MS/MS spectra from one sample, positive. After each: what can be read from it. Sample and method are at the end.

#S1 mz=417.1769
# s [33-100%]
123.1173 [C9H15+]	151.1125 [C10H15O+]	169.1228 [C10H17O2+]	235.1711 [C15H23O2+]
# m [8-33%]
85.0296 [C4H5O2+]	87.0080 [C3H3O3+]	97.0282 [C5H5O2+]	105.0187 [C3H5O4+]	107.0864 [C8H11+]	109.0284 [C6H5O2+]	109.1020 [C8H13+]	121.1026 [C9H13+]	127.0398 [C6H7O3+]	133.1014 [C10H13+]	145.0504 [C6H9O4+]	152.1147	159.0305 [C6H7O5+]	177.1270 [C12H17O+]	221.0818 [C12H13O4+]
# w [0-8%]
123.0809 [C8H11O+]	217.1610 [C15H21O+]	231.0513 [C9H11O7+]
What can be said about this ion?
Ion C19H29O10+, likely [M+H]+ of C19H28O10; structure open. Estimated probability 0.74. Eluted at 3.6 min.

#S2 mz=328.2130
# s [33-100%]
146.0453 [C5H8NO4+]	147.1177 [C11H15+]	164.1442 [C11H18N+]	224.1654 [C13H22NO2+]	226.1084 [C11H16NO4+]	266.1759 [C15H24NO3+ loss of C2H6O2]	282.1711 [C15H24NO4+ loss of C2H6O]
# m [8-33%]
108.0812 [C7H10N+]	154.0868 [C8H12NO2+]	165.1477	175.1124 [C12H15O+]	262.1807 [C16H24NO2+ loss of CH6O3]	283.1753	326.1971	328.2119 [C17H30NO5+ (precursor)]
# w [0-8%]
105.0700 [C8H9+]	128.0348 [C5H6NO3+]	225.1679	227.1104	248.1665 [C15H22NO2+ loss of C2H8O3]	267.1782	284.1840
Best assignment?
Tentative composition C17H30NO5+. Estimated probability 0.69. Eluted at 3.8 min.

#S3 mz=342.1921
# s [33-100%]
135.1173 [C10H15+]	254.1031 [C12H16NO5+ loss of C5H12O]	310.1661 [C16H24NO5+ loss of CH4O]
# m [8-33%]
107.0859 [C8H11+]	136.1205	188.0562 [C7H10NO5+]	342.1924 [C17H28NO6+ (precursor)]
# w [0-8%]
93.0704 [C7H9+]	114.0189	140.0346	158.0455	176.0562	180.0662	194.0819 [C10H12NO3+]	255.1061	282.1710	311.1693
Identity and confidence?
Tentative composition C17H28NO6+. Estimated probability 0.78. Eluted at 3.2 min.

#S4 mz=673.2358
# s [33-100%]
127.0395 [C6H7O3+]
# m [8-33%]
85.0287 [C4H5O2+]	97.0287 [C5H5O2+]	99.0444 [C5H7O2+]	103.0390 [C4H7O3+]	109.0287 [C6H5O2+]	135.0811 [C9H11O+]	145.0503 [C6H9O4+]	187.0609 [C8H11O5+]	187.1123 [C13H15O+]	213.0401 [C9H9O6+]	215.1073 [C14H15O2+]	231.0507 [C9H11O7+]	233.1183 [C14H17O3+]	245.1181 [C15H17O3+]	263.1285 [C15H19O4+]	273.0614 [C11H13O8+]	291.0724 [C11H15O9+]	375.0947 [C15H19O11+]
# w [0-8%]
128.0433	147.0300 [C5H7O5+]	310.1653
Identity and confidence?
Ion C30H41O17+, likely [M+H]+ of C30H40O17; structure open. Estimated probability 0.75. Eluted at 3.8 min.

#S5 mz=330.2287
# s [33-100%]
210.1132	266.1759 [C15H24NO3+ loss of C2H8O2]	284.1870 [C15H26NO4+ loss of C2H6O]	330.2287 [C17H32NO5+ (precursor)]
# m [8-33%]
108.0812 [C7H10N+]	135.1172 [C10H15+]	138.0917 [C8H12NO+]	194.1550 [C12H20NO+]	224.1655 [C13H22NO2+]	228.1242 [C11H18NO4+]	267.1795	285.1902	312.2184 [C17H30NO4+ loss of H2O]
# w [0-8%]
113.0601 [C6H9O2+]	144.0663	151.0761	155.1441 [C10H19O+]	164.1439 [C11H18N+]	168.1031	211.1168	248.1660	270.2070
What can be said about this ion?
Tentative composition C17H32NO5+. Estimated probability 0.54. Eluted at 3.3 min.

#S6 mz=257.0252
# s [33-100%]
69.0457 [C3H5N2+]	125.0157 [C7H6Cl+]	170.9774 [C8H5Cl2+ loss of C3H6N2O]	257.0245 [C11H11Cl2N2O+ (precursor)]
# m [8-33%]
126.0198	127.0123	136.0081 [C8H5Cl+•]	146.9780 [C6H5Cl2+]	153.0112 [C8H6ClO+]	154.0186	164.1453	172.9735	188.9885 [C8H7Cl2O+ loss of C3H4N2]	190.9871
# w [0-8%]
70.0487	108.0798	139.0056 [C6H4ClN2+]	148.9733	163.0074	168.1006	171.9807	196.1730
Best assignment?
[M+H]+ of C11H10Cl2N2O; best candidate, uncertain: 1-(2,4-dichlorophenyl)-2-imidazol-1-ylethanol, OC(Cn1ccnc1)c1ccc(Cl)cc1Cl. Class: Benzene and substituted derivatives. Estimated probability 0.67. Eluted at 3.4 min.
Ranked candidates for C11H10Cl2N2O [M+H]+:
1-(2,4-dichlorophenyl)-2-imidazol-1-ylethanol, OC(Cn1ccnc1)c1ccc(Cl)cc1Cl (67%)
other (33%)

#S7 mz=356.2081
# s [33-100%]
135.1175 [C10H15+]	254.1036 [C12H16NO5+]	310.1665 [C16H24NO5+ loss of C2H6O]
# m [8-33%]
188.0564 [C7H10NO5+]	255.1066	311.1696	356.2084 [C18H30NO6+ (precursor)]
# w [0-8%]
93.0702	107.0860 [C8H11+]	114.0191	136.1208	140.0350	158.0457	166.0871	170.0457	176.0564 [C6H10NO5+]	180.0664	194.0823 [C10H12NO3+]	236.1293	250.1452	282.1712 [C15H24NO4+ loss of C3H6O2]	312.1715
Annotation?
Ion C18H30NO6+, likely [M+H]+ of C18H29NO6; structure open. Estimated probability 0.77. Eluted at 3.6 min.

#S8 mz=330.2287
# s [33-100%]
266.1762 [C15H24NO3+ loss of C2H8O2]	284.1869 [C15H26NO4+ loss of C2H6O]	330.2289 [C17H32NO5+ (precursor)]
# m [8-33%]
108.0810 [C7H10N+]	138.0921 [C8H12NO+]	194.1547 [C12H20NO+]	210.1134	224.1657 [C13H22NO2+]	228.1239 [C11H18NO4+]	285.1905	312.2184 [C17H30NO4+ loss of H2O]
# w [0-8%]
113.0601	135.1174 [C10H15+]	155.1438	164.1442 [C11H18N+]	211.1170	248.1661	267.1793	270.2081
Identity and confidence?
Tentative composition C17H32NO5+. Estimated probability 0.54. Eluted at 3.3 min.

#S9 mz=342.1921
# s [33-100%]
135.1174 [C10H15+]	254.1032 [C12H16NO5+ loss of C5H12O]	310.1661 [C16H24NO5+ loss of CH4O]
# m [8-33%]
107.0859 [C8H11+]	136.1209	188.0561 [C7H10NO5+]	311.1694	342.1925 [C17H28NO6+ (precursor)]
# w [0-8%]
93.0701	114.0189	140.0350	158.0456	166.0868	170.0453	176.0563	180.0661	194.0818 [C10H12NO3+]	255.1066	282.1707
What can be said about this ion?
Tentative composition C17H28NO6+. Estimated probability 0.78. Eluted at 3.2 min.

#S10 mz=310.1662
# s [33-100%]
135.1175 [C10H15+]
# m [8-33%]
107.0860 [C8H11+]	136.1210	310.1663 [C16H24NO5+ (precursor)]
# w [0-8%]
93.0704 [C7H9+]	174.0408	216.0876 [C9H14NO5+ loss of C7H10]	254.1032
Which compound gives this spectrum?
Tentative composition C16H24NO5+. Estimated probability 0.53. Eluted at 3.4 min.

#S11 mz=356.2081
# s [33-100%]
135.1175 [C10H15+]	254.1035 [C12H16NO5+]	310.1664 [C16H24NO5+ loss of C2H6O]
# m [8-33%]
107.0860 [C8H11+]	136.1211	188.0561 [C7H10NO5+]	255.1068	311.1693	356.2086 [C18H30NO6+ (precursor)]
# w [0-8%]
93.0703 [C7H9+]	109.1012	128.0347	136.0763	140.0349 [C6H6NO3+]	158.0459	166.0870	170.0459	176.0563	180.0660	194.0819	216.0881	282.1719
Best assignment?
Ion C18H30NO6+, likely [M+H]+ of C18H29NO6; structure open. Estimated probability 0.77. Eluted at 3.5 min.

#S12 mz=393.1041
# s [33-100%]
109.0287 [C6H5O2+]	127.0392 [C6H7O3+]
# m [8-33%]
81.0338 [C5H5O+]	85.0289 [C4H5O2+]	97.0288 [C5H5O2+]	99.0443 [C5H7O2+]	103.0389 [C4H7O3+]	129.0185 [C5H5O4+]	145.0503 [C6H9O4+]	201.1275	229.1234
# w [0-8%]
87.0079 [C3H3O3+]	128.0433	135.0809 [C9H11O+]	147.0286 [C5H7O5+]	186.1046	187.1118	193.0504	213.0403 [C9H9O6+]	230.1270	231.0515 [C9H11O7+]	375.1917
Identity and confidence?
Tentative composition C15H21O12+. Estimated probability 0.70. Eluted at 3.5 min.

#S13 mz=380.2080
# s [33-100%]
380.2088 [C20H30NO6+ (precursor)]
# m [8-33%]
154.0507 [C7H8NO3+]	218.1548 [C14H20NO+]	228.0874 [C10H14NO5+]
# w [0-8%]
93.0708 [C7H9+]	122.0945	131.0855 [C10H11+]	135.1189	155.0564	166.0859 [C9H12NO2+]	180.0661 [C9H10NO3+]	202.0703	210.0777 [C10H12NO4+]	211.0787	219.1604	229.0925	234.1861 [C15H24NO+]	318.2076 [C19H28NO3+ loss of CH2O3]	336.1807 [C18H26NO5+ loss of C2H4O]	362.2000 [C20H28NO5+ loss of H2O]	364.1738	378.1842
What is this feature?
Tentative composition C20H30NO6+. Estimated probability 0.59. Eluted at 3.8 min.

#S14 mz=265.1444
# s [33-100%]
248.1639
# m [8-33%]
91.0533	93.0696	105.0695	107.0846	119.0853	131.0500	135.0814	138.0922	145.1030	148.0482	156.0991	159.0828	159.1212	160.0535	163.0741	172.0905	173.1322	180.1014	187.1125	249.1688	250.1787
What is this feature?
Ion C15H21O4+, likely [M+H]+ of C15H20O4; structure open. Some main peaks are unassigned, so the spectrum may be mixed. Eluted at 3.6 min.

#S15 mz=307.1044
# s [33-100%]
135.1173
# m [8-33%]
107.0857 [C8H11+]	127.0392 [C6H7O3+]
# w [0-8%]
85.0290 [C4H5O2+]	93.0707 [C7H9+]	97.0281	99.0445 [C5H7O2+]	103.0395 [C4H7O3+]	109.0290	119.0861	136.1203	145.0508
What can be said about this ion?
Tentative composition C12H19O9+. Estimated probability 0.67. Eluted at 3.3 min.
Ranked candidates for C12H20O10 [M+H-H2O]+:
CC(O)(CC(=O)O)CC(=O)OCC1OC(O)C(O)C(O)C1O (30%)
other (70%)

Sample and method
Source given for the study: food metagenome
MS platform: maXis
Preparation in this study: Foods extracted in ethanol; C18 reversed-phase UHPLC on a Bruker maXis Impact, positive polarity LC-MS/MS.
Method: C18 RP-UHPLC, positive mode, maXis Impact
Extract: ethanol
Dose: 1x dilution
Material: food
Dataset: FOOD Project - Plate 1
MassIVE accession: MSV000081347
